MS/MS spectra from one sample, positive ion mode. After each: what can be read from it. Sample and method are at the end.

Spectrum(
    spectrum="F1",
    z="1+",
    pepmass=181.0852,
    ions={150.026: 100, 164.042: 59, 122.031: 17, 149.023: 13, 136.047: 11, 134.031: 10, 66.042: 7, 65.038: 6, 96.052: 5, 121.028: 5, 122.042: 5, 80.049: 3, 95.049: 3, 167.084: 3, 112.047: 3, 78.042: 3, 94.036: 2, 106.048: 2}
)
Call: C10H13O3+; most likely C10H12O3 as [M+H]+. No structure assigned. Some main peaks are unassigned, so the spectrum may be mixed. Observed at 12.6 min.

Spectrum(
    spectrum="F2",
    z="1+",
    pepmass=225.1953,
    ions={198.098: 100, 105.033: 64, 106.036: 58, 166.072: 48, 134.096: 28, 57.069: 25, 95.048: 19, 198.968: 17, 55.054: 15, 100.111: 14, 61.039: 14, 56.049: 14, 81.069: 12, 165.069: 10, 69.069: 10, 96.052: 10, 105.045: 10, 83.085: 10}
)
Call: Composition C13H25N2O+; not identified further. This scan alone may not settle the call. Some main peaks are unassigned, so the spectrum may be mixed. Observed at 12.7 min.

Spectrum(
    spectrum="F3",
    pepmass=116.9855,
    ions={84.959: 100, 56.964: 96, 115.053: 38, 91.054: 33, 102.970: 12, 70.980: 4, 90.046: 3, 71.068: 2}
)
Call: Likely inorganic or metal-containing ion. Observed at 12.6 min.

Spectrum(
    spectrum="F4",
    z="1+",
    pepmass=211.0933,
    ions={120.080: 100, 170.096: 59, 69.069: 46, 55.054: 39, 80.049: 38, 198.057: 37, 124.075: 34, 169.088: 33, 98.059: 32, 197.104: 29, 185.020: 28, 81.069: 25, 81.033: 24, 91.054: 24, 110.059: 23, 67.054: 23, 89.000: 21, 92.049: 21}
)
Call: By mass alone: 120.080 C8H10N+, 92.049 C6H6N+, 81.069 C6H9+, 80.049 C5H6N+, 69.069 C5H9+, 67.054 C5H7+, 55.054 C4H7+. Observed at 12.2 min.

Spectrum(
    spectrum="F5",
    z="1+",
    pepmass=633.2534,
    ions={174.090: (100, "C11H12NO+"), 300.141: (76, "C14H22NO6+"), 299.138: 65, 189.101: (63, "C11H13N2O+"), 255.112: (61, "C15H15N2O2+"), 256.115: (53, "C10H16N4O4+•"), 191.117: (45, "C11H15N2O+"), 175.094: 45, 301.118: 36, 101.023: (32, "C4H5O3+"), 217.096: (31, "C12H13N2O2+"), 190.105: 28, 302.121: (27, "C13H20NO7+"), 291.132: (27, "C15H19N2O4+"), 316.135: (27, "C12H20N4O6+•"), 284.111: (24, "C13H18NO6+"), 283.107: 24, 292.136: 23}
)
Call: Best ion formula, uncertain: C33H37N4O9+. This spectrum alone may not be enough to confirm it. Observed at 12.3 min.

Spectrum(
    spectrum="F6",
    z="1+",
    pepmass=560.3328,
    ions={184.072: (100, "C5H15NO4P+"), 104.106: (66, "C5H14NO+"), 185.076: 22, 86.096: (16, "C5H12N+"), 105.110: 13, 543.326: 12, 60.080: (6, "C3H10N+"), 124.999: (6, "C2H6O4P+"), 87.099: 4, 525.316: 3}
)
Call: C28H51NO8P+; most likely C28H50NO8P as [M+H]+. No structure assigned. Likely class: Glycerophospholipids. Observed at 12.7 min.

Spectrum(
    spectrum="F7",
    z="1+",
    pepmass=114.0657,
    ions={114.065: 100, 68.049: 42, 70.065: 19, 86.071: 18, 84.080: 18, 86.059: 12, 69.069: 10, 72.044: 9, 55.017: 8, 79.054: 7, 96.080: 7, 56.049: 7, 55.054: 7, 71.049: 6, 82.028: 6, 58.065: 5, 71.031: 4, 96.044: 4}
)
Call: C4H8N3O+; most likely C4H7N3O as [M+H]+. No structure assigned. Observed at 12.2 min.

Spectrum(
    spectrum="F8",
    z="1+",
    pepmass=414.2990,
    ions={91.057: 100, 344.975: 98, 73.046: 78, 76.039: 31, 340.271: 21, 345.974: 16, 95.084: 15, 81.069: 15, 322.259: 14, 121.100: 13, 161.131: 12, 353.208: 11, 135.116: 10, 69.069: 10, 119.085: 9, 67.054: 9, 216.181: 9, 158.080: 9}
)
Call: Composition C26H40NO3+; not identified further. Some main peaks are unassigned, so the spectrum may be mixed. Observed at 12.6 min.

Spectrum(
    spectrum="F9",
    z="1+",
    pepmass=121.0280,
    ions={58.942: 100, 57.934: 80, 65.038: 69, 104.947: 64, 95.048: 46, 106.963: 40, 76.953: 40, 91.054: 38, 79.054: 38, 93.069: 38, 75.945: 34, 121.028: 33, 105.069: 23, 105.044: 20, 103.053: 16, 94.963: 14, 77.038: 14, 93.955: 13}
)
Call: Best ion formula, uncertain: C7H5O2+. Some main peaks are unassigned, so the spectrum may be mixed. Observed at 12.6 min.

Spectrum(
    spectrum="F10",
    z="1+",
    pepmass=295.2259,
    ions={278.218: 100, 250.154: 76, 55.054: (68, "C4H7+"), 67.054: (63, "C5H7+"), 81.069: (61, "C6H9+"), 179.081: 59, 95.085: (55, "C7H11+"), 71.085: (52, "C5H11+"), 69.069: (47, "C5H9+"), 283.030: 46, 93.069: (44, "C7H9+"), 79.054: (34, "C6H7+"), 107.085: (33, "C8H11+ (C10H20O3 lost)"), 68.057: 33, 151.086: 32, 81.033: (32, "C5H5O+"), 82.073: 31, 109.100: (31, "C8H13+ (C10H18O3 lost)")}
)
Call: C18H31O3+; most likely C18H30O3 as [M+H]+. No structure assigned. Observed at 12.6 min.

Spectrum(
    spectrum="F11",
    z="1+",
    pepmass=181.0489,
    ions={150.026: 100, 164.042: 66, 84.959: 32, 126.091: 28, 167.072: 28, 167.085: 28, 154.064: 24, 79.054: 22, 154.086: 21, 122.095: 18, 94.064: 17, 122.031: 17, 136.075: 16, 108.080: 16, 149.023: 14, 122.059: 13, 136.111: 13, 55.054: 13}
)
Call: C9H9O4+; most likely C9H8O4 as [M+H]+. No structure assigned. Some main peaks are unassigned, so the spectrum may be mixed. Observed at 12.4 min.

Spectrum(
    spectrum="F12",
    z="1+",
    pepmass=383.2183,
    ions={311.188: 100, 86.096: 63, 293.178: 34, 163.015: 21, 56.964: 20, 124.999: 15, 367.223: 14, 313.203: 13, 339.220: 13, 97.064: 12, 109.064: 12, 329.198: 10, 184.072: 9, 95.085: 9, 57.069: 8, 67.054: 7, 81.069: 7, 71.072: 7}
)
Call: By mass alone: 109.064 C7H9O+, 97.064 C6H9O+, 95.085 C7H11+, 86.096 C5H12N+, 81.069 C6H9+, 67.054 C5H7+, 57.069 C4H9+. Observed at 12.6 min.

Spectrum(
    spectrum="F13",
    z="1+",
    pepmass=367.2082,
    ions={95.085: (100, "C7H11+"), 81.069: (91, "C6H9+"), 310.281: 90, 147.116: (82, "C11H15+"), 109.100: (74, "C8H13+"), 161.131: (65, "C12H17+"), 135.116: (58, "C10H15+"), 83.085: (56, "C6H11+"), 57.069: (55, "C4H9+"), 69.069: (52, "C5H9+"), 121.100: (44, "C9H13+"), 107.085: (44, "C8H11+"), 67.054: (41, "C5H7+"), 87.043: (41, "C4H7O2+"), 107.072: 35, 105.069: (34, "C8H9+"), 93.069: (33, "C7H9+"), 175.147: (33, "C13H19+ (C5H13NaO6 lost)")}
)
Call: Best ion formula, uncertain: C18H32NaO6+. Another ion of the same compound would help confirm this. Observed at 12.5 min.

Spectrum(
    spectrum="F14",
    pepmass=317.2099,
    ions={189.015: 100, 317.209: (89, "C20H29O3+ (precursor)"), 299.199: (52, "C20H27O2+ (H2O lost)"), 169.119: 42, 131.085: (37, "C10H11+ (C10H18O3 lost)"), 105.069: (33, "C8H9+"), 117.069: (31, "C9H9+"), 69.069: (31, "C5H9+"), 81.069: (30, "C6H9+"), 93.069: (29, "C7H9+"), 55.054: (29, "C4H7+"), 79.053: (26, "C6H7+"), 119.085: (26, "C9H11+ (C11H18O3 lost)"), 145.100: (24, "C11H13+ (C9H16O3 lost)"), 67.054: (23, "C5H7+"), 91.053: (22, "C7H7+"), 143.085: (22, "C11H11+ (C9H18O3 lost)"), 159.079: (21, "C11H11O+ (C9H18O2 lost)")}
)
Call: Composition C20H29O3+; not identified further. Observed at 12.5 min.
Structure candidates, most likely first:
15-deoxy-PGJ2, CCCCCC=CC=C1C(=O)C=CC1CC=CCCCC(=O)O as [M+H]+ 0.09
prostaglandin J2, CCCCCC(O)C=CC1=C(C=CCCCCC(=O)O)CCC1=O as [M+H-H2O]+ 0.09
CCCCCC=CC=C1C(=O)CCC1C=CC(O)CCCC(=O)O as [M+H-H2O]+ 0.08
something else 0.74

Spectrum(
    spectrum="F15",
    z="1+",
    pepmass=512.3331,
    ions={184.073: (100, "C5H15NO4P+"), 104.106: (74, "C5H14NO+"), 185.076: 25, 105.110: 17, 86.096: (14, "C5H12N+"), 495.327: 8, 124.999: (6, "C2H6O4P+"), 60.080: (5, "C3H10N+"), 87.099: 4}
)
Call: A weak lead: LPC 16:0;O, C24H50NO8P, [M+H]+. Observed at 12.6 min.

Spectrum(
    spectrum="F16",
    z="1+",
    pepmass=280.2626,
    ions={280.262: (100, "C18H34NO+ (precursor)"), 55.054: (37, "C4H7+"), 56.049: (32, "C3H6N+"), 81.069: (26, "C6H9+ (C12H25NO lost)"), 67.054: (25, "C5H7+"), 69.069: (22, "C5H9+"), 95.085: (21, "C7H11+ (C11H23NO lost)"), 262.252: (16, "C18H32N+ (H2O lost)"), 82.064: (13, "C5H8N+ (C13H26O lost)"), 83.085: (13, "C6H11+ (C12H23NO lost)"), 93.069: (12, "C7H9+ (C11H25NO lost)"), 79.053: (11, "C6H7+"), 250.252: (10, "C17H32N+ (CH2O lost)"), 109.100: (8, "C8H13+ (C10H21NO lost)"), 58.028: (6, "C2H4NO+"), 60.044: (6, "C2H6NO+"), 86.059: (5, "C4H8NO+ (C14H26 lost)"), 107.085: (5, "C8H11+ (C10H23NO lost)")}
)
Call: A weak lead: SPB 18:2;O2, C18H35NO2, [M+H-H2O]+. Observed at 12.4 min.

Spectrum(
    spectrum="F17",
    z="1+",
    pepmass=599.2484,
    ions={582.242: 100, 297.122: (98, "C17H17N2O3+"), 298.125: (94, "C12H18N4O5+•"), 314.121: (72, "C14H20NO7+"), 313.117: 71, 95.085: (36, "C7H11+"), 81.069: (34, "C6H9+"), 67.054: (30, "C5H7+"), 286.126: (29, "C13H20NO6+"), 285.122: (25, "C16H17N2O3+"), 57.069: (24, "C4H9+"), 71.085: (23, "C5H11+"), 184.072: 18, 93.069: (17, "C7H9+"), 109.100: (15, "C8H13+"), 299.138: (15, "C17H19N2O3+"), 104.106: (15, "C5H14NO+"), 119.085: (14, "C9H11+")}
)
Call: C33H35N4O7+; most likely C33H34N4O7 as [M+H]+. No structure assigned. Likely class: Tetrapyrroles and derivatives. This scan alone may not settle the call. Observed at 12.6 min.

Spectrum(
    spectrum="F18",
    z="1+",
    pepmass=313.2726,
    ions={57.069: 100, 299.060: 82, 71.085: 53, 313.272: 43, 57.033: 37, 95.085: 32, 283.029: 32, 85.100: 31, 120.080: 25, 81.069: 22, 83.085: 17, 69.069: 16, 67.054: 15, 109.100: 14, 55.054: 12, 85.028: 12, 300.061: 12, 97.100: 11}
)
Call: By mass alone: 109.100 C8H13+, 97.100 C7H13+, 95.085 C7H11+, 85.100 C6H13+, 85.028 C4H5O2+, 83.085 C6H11+, 81.069 C6H9+, 71.085 C5H11+, 69.069 C5H9+, 67.054 C5H7+, 57.069 C4H9+, 57.033 C3H5O+, 55.054 C4H7+. Observed at 12.2 min.

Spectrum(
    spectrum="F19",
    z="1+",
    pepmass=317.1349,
    ions={189.015: (100, "C8H6NaO4+ (C8H16O lost)"), 190.018: 79, 170.123: 42, 169.119: (33, "C8H18NaO2+ (C8H4O3 lost)"), 300.203: 25, 69.069: (21, "C5H9+"), 95.085: (20, "C7H11+"), 55.054: (18, "C4H7+"), 93.069: (17, "C7H9+"), 81.069: (15, "C6H9+"), 188.150: 14, 67.054: (14, "C5H7+"), 272.206: 13, 258.152: 12, 79.054: (11, "C6H7+"), 97.064: (11, "C6H9O+"), 131.085: (11, "C10H11+ (C6H11NaO5 lost)"), 282.191: 11}
)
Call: [M+Na]+ of C16H22O5; a weak lead is Mono(2-ethyl-5-hydroxyhexyl)phthalate, CCC(CCC(C)O)COC(=O)c1ccccc1C(=O)O or something close to it. Observed at 12.5 min.
Structure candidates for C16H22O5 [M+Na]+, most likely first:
Mono(2-ethyl-5-hydroxyhexyl)phthalate, CCC(CCC(C)O)COC(=O)c1ccccc1C(=O)O 0.46
something else 0.54

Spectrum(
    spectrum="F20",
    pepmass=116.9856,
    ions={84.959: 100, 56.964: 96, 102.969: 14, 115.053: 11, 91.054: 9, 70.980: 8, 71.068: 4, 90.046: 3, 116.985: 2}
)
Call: Likely inorganic or metal-containing ion. Observed at 12.2 min.

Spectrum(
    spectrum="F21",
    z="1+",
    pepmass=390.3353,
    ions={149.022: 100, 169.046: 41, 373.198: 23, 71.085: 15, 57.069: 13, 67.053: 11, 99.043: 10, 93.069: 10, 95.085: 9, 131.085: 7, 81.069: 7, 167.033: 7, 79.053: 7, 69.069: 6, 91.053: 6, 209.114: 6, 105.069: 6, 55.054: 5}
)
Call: Best ion formula, uncertain: C25H44NO2+. This scan alone may not settle the call. Some main peaks are unassigned, so the spectrum may be mixed. Observed at 12.5 min.

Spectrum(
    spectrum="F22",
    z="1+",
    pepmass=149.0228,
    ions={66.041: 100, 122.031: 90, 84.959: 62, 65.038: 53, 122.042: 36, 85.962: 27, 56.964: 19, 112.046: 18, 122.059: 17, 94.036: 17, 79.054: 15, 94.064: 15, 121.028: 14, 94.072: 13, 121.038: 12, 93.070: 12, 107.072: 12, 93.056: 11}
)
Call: Composition C8H5O3+; not identified further. This scan alone may not settle the call. Some main peaks are unassigned, so the spectrum may be mixed. Observed at 12.6 min.

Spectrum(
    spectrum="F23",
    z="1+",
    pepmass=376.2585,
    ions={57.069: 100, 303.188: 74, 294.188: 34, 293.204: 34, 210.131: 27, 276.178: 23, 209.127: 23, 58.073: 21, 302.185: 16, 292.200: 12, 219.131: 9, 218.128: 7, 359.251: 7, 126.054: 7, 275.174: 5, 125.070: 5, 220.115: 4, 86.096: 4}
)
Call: [M+H]+ of C21H33N3O3; best candidate, uncertain: CC(C)(C)C(=O)Nc1cc(NC(=O)C(C)(C)C)cc(NC(=O)C(C)(C)C)c1. Observed at 12.6 min.

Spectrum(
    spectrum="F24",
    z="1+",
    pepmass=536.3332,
    ions={184.073: (100, "C5H15NO4P+"), 104.106: (73, "C5H14NO+"), 518.323: 18, 86.096: (14, "C5H12N+"), 124.999: (5, "C2H6O4P+"), 60.081: (5, "C3H10N+"), 500.313: 4}
)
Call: A weak lead: LPC 18:2;O, C26H50NO8P, [M+H]+. Observed at 12.6 min.

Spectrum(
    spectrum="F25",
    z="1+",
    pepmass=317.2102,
    ions={209.132: 100, 301.215: 67, 93.069: (63, "C7H9+"), 105.069: (62, "C8H9+"), 119.085: (61, "C9H11+ (C11H18O3 lost)"), 81.069: (60, "C6H9+"), 189.163: (59, "C14H21+ (C6H8O3 lost)"), 91.054: (49, "C7H7+"), 131.085: (43, "C10H11+ (C10H18O3 lost)"), 67.054: (42, "C5H7+"), 79.054: (41, "C6H7+"), 87.043: (41, "C4H7O2+"), 95.085: (40, "C7H11+"), 165.090: (40, "C10H13O2+ (C10H16O lost)"), 55.054: (39, "C4H7+"), 133.100: (37, "C10H13+ (C10H16O3 lost)"), 107.085: (34, "C8H11+"), 71.085: (33, "C5H11+")}
)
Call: Composition C20H29O3+; not identified further. Observed at 12.6 min.

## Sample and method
Organism or sample type: Homo sapiens
Instrument: Orbitrap Fusion Lumos
Material: plasma (NIST RM 8231 suite)
Method: C18 HSS T3, positive mode
Group: suite 3 material C
Extract: cold ethanol protein precipitation
Data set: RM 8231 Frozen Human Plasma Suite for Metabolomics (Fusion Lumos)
